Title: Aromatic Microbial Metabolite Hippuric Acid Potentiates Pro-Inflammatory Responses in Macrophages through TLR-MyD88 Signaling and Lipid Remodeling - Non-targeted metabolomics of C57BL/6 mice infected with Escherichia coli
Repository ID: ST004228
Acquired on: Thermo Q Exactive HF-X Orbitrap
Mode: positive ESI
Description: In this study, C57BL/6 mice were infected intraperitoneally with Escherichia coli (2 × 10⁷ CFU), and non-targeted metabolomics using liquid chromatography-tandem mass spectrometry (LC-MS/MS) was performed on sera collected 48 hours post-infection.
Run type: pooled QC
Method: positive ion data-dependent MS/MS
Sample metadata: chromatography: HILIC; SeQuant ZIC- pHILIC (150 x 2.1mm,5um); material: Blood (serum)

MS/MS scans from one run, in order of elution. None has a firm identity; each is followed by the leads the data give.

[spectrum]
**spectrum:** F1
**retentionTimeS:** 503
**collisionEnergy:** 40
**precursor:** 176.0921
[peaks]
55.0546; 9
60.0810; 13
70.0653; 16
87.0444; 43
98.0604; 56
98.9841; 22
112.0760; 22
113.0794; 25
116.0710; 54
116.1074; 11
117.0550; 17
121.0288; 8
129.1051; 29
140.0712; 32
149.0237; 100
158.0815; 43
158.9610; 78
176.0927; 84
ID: The ion is C7H14NO4+.
Peak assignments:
- 55.0546 C4H7+
- 60.0810 C3H10N+
- 70.0653 C4H8N+
- 87.0444 C4H7O2+ (C3H7NO2 lost)
- 98.0604 C5H8NO+ (C2H6O3 lost)
- 112.0760 C6H10NO+ (CH2O2 + H2O lost)
- 116.0710 C5H10NO2+ (C2H4O2 lost)
- 117.0550 C5H9O3+ (C2H5NO lost)
- 140.0712 C7H10NO2+ (2 H2O lost)
- 158.0815 C7H12NO3+ (H2O lost)
- 176.0927 precursor
Candidates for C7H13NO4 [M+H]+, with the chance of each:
- Spermidic acid, O=C(O)CCCNCCC(=O)O (0.34)
- O=C(O)CC(O)C1NCCC1O (0.04)
- not listed (0.62)

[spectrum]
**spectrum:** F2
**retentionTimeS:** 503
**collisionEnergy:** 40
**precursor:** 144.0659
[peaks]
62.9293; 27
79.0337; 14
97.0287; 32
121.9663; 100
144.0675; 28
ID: The ion is C6H10NO3+. This scan alone may not settle the call. Some main peaks are unassigned, so the spectrum may be mixed.

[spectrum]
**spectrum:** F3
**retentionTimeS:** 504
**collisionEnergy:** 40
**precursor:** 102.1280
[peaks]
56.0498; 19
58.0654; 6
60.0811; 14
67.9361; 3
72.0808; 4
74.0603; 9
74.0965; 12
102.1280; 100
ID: The ion is C6H16N+.
Peak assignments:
- 58.0654 C3H8N+ (C3H8 lost)
- 60.0811 C3H10N+ (C3H6 lost)
- 72.0808 C4H10N+ (C2H6 lost)
- 74.0965 C4H12N+ (C2H4 lost)
- 102.1280 precursor

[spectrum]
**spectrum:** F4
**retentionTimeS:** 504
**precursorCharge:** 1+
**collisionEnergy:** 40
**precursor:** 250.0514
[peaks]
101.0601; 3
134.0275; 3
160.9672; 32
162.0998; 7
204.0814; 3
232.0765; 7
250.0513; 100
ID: [M+K]+ of C7H17NO4S; best candidate, uncertain: C[N+](C)(CCO)CCCS(=O)(=O)[O-]. Another ion of the same compound would help confirm this.
Peak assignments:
- 101.0601 C5H9O2+
- 134.0275 C4H8NO2S+
- 160.9672 C3H6KO3S+ (C4H11NO lost)
- 250.0513 precursor

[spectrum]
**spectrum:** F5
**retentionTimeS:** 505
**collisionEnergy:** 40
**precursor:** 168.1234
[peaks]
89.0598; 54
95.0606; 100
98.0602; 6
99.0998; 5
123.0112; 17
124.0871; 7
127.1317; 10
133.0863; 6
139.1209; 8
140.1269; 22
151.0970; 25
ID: The ion is C6H18NO4+. The spectrum may be mixed.

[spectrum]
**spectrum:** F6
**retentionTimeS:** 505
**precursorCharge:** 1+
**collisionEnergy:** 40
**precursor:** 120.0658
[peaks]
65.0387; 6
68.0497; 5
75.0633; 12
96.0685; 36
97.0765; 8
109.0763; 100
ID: Best ion formula, uncertain: C4H10NO3+. Some main peaks are unassigned, so the spectrum may be mixed.

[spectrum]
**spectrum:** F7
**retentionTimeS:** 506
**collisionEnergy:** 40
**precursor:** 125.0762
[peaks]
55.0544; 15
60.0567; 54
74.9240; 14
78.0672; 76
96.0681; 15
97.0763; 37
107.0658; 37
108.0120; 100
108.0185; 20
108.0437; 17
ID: Precursor loses H2O to 107.0658.

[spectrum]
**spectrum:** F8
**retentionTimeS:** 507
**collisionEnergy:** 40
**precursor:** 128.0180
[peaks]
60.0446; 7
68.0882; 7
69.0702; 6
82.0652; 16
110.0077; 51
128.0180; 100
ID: Precursor loses H2O to 110.0077.
